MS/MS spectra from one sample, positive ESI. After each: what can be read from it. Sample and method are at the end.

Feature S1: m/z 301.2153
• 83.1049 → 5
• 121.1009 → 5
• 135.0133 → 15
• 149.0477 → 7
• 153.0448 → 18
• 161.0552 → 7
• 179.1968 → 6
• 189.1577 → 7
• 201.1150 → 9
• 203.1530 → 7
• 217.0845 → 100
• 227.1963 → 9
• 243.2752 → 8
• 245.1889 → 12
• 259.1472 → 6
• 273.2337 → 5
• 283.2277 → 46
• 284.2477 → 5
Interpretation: The ion is C20H29O2+. This scan alone may not settle the call. Much of the strong signal is not assigned to this ion. It comes off at 1253 s.

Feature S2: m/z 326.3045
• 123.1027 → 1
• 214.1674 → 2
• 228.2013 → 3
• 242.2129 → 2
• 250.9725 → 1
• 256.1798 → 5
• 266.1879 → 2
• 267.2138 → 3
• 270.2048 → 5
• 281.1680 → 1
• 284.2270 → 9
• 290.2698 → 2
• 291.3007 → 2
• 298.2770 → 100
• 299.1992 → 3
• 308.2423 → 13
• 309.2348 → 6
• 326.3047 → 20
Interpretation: The ion is C20H40NO2+. It comes off at 1218 s.

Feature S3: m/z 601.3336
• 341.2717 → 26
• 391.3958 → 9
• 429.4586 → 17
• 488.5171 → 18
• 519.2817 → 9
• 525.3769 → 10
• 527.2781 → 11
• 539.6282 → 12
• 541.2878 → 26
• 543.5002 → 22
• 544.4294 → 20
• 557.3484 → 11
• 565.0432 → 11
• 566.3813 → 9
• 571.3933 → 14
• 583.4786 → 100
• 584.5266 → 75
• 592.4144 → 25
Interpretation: Ion formula probably C27H54O12P+. This scan alone may not settle the call. Much of the strong signal is not assigned to this ion. It comes off at 1200 s.

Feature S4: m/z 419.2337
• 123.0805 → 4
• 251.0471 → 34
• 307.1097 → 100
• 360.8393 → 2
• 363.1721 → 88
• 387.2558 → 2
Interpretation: [M+H]+ of C24H35O4P; a weak lead is CC(C)(C)c1ccc(OP(=O)(O)Oc2ccccc2C(C)(C)C)c(C(C)(C)C)c1 or something close to it. (p = 0.50). It comes off at 1174 s.
Possible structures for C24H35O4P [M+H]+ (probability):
- CC(C)(C)c1ccc(OP(=O)(O)Oc2ccccc2C(C)(C)C)c(C(C)(C)C)c1: 13%
- CC(C)(C)c1ccc(OP(=O)(O)Oc2ccc(C(C)(C)C)cc2C(C)(C)C)cc1 (in silico): 5%
- other: 82%
Peak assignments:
- m/z 251.0471 C12H12O4P+ (C12H24 lost)
- m/z 307.1097 C16H20O4P+ (C8H16 lost)
- m/z 363.1721 C20H28O4P+ (C4H8 lost)

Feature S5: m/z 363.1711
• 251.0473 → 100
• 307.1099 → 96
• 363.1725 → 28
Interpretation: Likely formula C20H27O4P ([M+H]+, ion C20H28O4P+). (p = 0.72). It comes off at 1175 s.
Possible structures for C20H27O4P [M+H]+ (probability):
- bis(4-tert-butylphenyl) hydrogen phosphate, CC(C)(C)c1ccc(OP(=O)(O)Oc2ccc(C(C)(C)C)cc2)cc1: 28%
- bis(2-tert-butylphenyl) hydrogen phosphate, CC(C)(C)c1ccccc1OP(=O)(O)Oc1ccccc1C(C)(C)C: 8%
- other: 64%
Peak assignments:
- m/z 251.0473 C12H12O4P+ (C8H16 lost)
- m/z 307.1099 C16H20O4P+ (C4H8 lost)
- m/z 363.1725 C20H28O4P+ precursor

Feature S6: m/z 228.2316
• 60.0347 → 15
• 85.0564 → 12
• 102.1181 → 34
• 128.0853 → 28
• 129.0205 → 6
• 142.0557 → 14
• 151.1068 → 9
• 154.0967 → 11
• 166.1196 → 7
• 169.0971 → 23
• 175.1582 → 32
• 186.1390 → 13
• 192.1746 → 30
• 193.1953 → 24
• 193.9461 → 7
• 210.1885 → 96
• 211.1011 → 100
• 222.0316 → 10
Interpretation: Ion formula probably C14H30NO+. Much of the strong signal is not assigned to this ion. It comes off at 1181 s.

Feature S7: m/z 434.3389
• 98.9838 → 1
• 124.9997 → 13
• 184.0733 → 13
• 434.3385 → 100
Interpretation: Likely formula C23H48NO4P ([M+H]+, ion C23H49NO4P+). (p = 0.83). It comes off at 1238 s.
Possible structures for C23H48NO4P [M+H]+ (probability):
- oleylphosphocholine, CCCCCCCCC=CCCCCCCCCOP(=O)([O-])OCC[N+](C)(C)C: 30%
- other: 70%
Peak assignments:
- m/z 98.9838 H4O4P+
- m/z 124.9997 C2H6O4P+
- m/z 184.0733 C5H15NO4P+
- m/z 434.3385 C23H49NO4P+ precursor

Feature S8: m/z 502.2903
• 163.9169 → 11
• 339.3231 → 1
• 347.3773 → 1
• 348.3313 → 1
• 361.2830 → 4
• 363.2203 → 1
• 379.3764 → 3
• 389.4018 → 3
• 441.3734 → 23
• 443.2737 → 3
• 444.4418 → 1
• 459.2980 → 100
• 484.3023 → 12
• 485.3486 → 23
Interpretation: The ion is C23H46NNaO7P+. This scan alone may not settle the call. Much of the strong signal is not assigned to this ion. It comes off at 1203 s.

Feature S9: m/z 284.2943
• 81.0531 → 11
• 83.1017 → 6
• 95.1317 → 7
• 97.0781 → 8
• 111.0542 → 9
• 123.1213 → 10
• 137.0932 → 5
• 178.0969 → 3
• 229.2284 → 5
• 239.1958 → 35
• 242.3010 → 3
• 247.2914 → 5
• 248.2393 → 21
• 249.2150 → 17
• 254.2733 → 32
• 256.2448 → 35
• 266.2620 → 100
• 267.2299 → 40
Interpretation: Ion formula probably C18H38NO+. Much of the strong signal is not assigned to this ion. It comes off at 1217 s.

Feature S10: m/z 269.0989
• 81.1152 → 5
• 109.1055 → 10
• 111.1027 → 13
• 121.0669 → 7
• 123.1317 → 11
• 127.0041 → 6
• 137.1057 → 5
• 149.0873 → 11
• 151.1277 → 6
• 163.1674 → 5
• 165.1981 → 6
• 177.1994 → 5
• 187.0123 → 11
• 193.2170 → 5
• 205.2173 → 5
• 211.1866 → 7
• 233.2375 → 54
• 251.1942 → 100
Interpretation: Ion formula probably C17H17OS+. This scan alone may not settle the call. Much of the strong signal is not assigned to this ion. It comes off at 1179 s.

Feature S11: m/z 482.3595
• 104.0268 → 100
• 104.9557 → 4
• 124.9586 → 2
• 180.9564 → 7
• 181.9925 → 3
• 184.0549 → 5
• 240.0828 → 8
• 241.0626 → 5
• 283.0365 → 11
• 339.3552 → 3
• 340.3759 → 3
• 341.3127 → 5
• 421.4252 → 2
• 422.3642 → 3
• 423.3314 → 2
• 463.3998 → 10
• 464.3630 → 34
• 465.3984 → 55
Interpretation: Probably LPC O-16:0, C24H52NO6P, as [M+H]+. This scan alone may not settle the call. (p = 0.83). It comes off at 1251 s.

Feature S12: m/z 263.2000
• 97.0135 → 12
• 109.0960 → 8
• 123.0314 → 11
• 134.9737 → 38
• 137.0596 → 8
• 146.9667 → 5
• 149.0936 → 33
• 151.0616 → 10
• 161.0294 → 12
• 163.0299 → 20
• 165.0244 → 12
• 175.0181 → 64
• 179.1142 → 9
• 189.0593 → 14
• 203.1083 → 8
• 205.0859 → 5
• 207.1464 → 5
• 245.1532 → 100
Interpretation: The ion is C17H27O2+. This scan alone may not settle the call. Much of the strong signal is not assigned to this ion. It comes off at 1219 s.

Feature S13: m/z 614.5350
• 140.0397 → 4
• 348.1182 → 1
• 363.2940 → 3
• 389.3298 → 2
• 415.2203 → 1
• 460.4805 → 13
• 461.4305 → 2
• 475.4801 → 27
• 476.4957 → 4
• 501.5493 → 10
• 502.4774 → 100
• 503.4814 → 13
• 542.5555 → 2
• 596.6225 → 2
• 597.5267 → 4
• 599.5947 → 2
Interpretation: Likely inorganic or metal-containing ion. This scan alone may not settle the call. (p = 0.74). It comes off at 1234 s.

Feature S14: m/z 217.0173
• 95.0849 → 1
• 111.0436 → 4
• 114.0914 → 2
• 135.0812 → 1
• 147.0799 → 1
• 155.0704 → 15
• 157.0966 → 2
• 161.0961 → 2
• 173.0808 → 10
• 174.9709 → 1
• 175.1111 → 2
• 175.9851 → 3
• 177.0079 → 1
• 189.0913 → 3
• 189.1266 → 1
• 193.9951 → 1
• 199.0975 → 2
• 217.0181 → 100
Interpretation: No formula scored well. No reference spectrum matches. It comes off at 1185 s.

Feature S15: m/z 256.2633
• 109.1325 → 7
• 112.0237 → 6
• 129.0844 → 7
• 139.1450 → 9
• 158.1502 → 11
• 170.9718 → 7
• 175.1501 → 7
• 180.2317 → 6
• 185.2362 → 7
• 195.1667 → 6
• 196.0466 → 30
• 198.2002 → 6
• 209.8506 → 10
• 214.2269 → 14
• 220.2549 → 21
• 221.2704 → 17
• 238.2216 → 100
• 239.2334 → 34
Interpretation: Ion formula probably C16H34NO+. This scan alone may not settle the call. Much of the strong signal is not assigned to this ion. It comes off at 1194 s.

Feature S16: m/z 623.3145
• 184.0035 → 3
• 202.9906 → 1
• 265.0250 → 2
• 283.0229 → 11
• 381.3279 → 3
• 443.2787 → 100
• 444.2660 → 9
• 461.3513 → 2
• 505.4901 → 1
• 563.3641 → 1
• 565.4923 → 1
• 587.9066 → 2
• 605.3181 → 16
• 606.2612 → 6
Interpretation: Tentatively the lipid LPI 18:0 (C27H53O12P, [M+Na]+). This scan alone may not settle the call. (p = 0.69). It comes off at 1202 s.

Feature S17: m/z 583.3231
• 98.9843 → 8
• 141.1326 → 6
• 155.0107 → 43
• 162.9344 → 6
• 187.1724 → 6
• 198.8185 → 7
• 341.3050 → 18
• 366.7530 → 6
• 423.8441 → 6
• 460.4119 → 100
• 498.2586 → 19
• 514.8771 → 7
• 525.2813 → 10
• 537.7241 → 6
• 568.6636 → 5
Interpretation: Ion formula probably C27H52O11P+. This scan alone may not settle the call. It comes off at 1194 s.

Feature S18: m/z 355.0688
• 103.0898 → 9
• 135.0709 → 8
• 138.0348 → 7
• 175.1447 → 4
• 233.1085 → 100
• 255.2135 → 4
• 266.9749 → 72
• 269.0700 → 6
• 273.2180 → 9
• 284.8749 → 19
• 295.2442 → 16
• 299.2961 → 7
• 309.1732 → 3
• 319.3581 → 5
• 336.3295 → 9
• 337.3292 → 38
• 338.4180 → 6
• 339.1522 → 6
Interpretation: Likely siloxane background ion. This scan alone may not settle the call. (p = 0.93). It comes off at 1226 s.

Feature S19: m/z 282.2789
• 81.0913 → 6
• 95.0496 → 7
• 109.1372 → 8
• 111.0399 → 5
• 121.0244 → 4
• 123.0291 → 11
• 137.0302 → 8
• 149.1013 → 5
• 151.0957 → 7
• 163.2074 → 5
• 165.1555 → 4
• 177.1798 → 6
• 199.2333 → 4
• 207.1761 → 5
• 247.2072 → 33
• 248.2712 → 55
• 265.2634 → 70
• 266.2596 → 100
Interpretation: Ion formula probably C18H36NO+. This scan alone may not settle the call. Much of the strong signal is not assigned to this ion. It comes off at 1235 s.

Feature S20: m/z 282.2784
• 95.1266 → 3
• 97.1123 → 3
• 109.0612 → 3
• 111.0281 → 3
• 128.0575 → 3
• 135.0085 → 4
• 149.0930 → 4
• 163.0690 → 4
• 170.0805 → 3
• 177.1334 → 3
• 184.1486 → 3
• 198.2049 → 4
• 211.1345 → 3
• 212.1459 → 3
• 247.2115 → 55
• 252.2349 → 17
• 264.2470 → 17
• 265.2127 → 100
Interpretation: The ion is C18H36NO+. This scan alone may not settle the call. Much of the strong signal is not assigned to this ion. It comes off at 1165 s.

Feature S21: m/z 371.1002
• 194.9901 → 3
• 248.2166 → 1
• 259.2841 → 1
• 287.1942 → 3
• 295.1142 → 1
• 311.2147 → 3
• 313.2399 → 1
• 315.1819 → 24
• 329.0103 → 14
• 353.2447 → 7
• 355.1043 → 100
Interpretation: Likely siloxane background ion. This scan alone may not settle the call. (p = 0.93). It comes off at 1228 s.

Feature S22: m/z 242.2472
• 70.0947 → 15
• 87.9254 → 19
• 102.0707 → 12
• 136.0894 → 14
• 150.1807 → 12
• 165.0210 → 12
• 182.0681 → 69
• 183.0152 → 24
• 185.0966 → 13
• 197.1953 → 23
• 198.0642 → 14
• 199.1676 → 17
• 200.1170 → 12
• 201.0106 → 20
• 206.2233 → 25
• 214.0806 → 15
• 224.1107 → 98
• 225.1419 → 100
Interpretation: Ion formula probably C15H32NO+. Much of the strong signal is not assigned to this ion. It comes off at 1185 s.

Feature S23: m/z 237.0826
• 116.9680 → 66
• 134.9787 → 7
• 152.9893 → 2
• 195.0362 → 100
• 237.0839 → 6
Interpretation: Likely calcium adduct ion: CaC8H21O3S+. (p = 0.93). It comes off at 1214 s.

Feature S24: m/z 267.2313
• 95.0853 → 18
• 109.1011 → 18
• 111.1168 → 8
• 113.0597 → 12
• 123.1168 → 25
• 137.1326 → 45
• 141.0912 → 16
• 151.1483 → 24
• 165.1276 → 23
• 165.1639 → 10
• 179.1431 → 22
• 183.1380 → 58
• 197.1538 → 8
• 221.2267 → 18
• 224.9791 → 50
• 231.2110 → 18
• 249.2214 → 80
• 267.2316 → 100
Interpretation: Likely formula C17H30O2 ([M+H]+, ion C17H31O2+). (p = 0.75). It comes off at 1207 s.
Possible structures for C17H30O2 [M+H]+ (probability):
- 4-dodecyl-2-methyl-2H-furan-5-one, CCCCCCCCCCCCC1=CC(C)OC1=O: 22%
- Capensifuranone, CCCC(C)CC(C)CC(C)C1OC(=O)C(C)=C1C: 7%
- 2-heptyl-4-hexyl-2H-furan-5-one, CCCCCCCC1C=C(CCCCCC)C(=O)O1: 6%
- other: 65%
Peak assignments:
- m/z 95.0853 C7H11+ (C10H20O2 lost)
- m/z 109.1011 C8H13+ (C9H18O2 lost)
- m/z 111.1168 C8H15+ (C9H16O2 lost)
- m/z 113.0597 C6H9O2+ (C11H22 lost)
- m/z 123.1168 C9H15+ (C8H16O2 lost)
- m/z 137.1326 C10H17+ (C7H14O2 lost)
- m/z 141.0912 C8H13O2+ (C9H18 lost)
- m/z 151.1483 C11H19+ (C6H12O2 lost)
- m/z 165.1276 C11H17O+ (C6H14O lost)
- m/z 165.1639 C12H21+ (C5H10O2 lost)
- m/z 179.1431 C12H19O+ (C5H12O lost)
- m/z 183.1380 C11H19O2+ (C6H12 lost)
- m/z 197.1538 C12H21O2+ (C5H10 lost)
- m/z 221.2267 C16H29+ (CH2O2 lost)
- m/z 231.2110 C17H27+ (2 H2O lost)
- m/z 249.2214 C17H29O+ (H2O lost)
- m/z 267.2316 C17H31O2+ precursor

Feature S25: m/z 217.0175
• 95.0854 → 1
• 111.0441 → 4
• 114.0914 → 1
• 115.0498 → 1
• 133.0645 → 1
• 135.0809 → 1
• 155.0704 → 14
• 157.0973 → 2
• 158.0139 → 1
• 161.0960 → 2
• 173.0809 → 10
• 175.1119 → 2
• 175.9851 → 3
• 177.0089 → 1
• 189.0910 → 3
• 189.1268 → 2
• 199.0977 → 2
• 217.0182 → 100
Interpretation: Small ions: 111.0441 C6H7O2+. No formula scored well. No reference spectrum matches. It comes off at 1245 s.

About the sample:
Species: Homo sapiens
Acquired on: LTQ Orbitrap Velos
Treatment: icMERS-CoV infection
Method: lipidomics, positive mode
Material: Calu-3 2B4 cells
Time: 0 hours
Project: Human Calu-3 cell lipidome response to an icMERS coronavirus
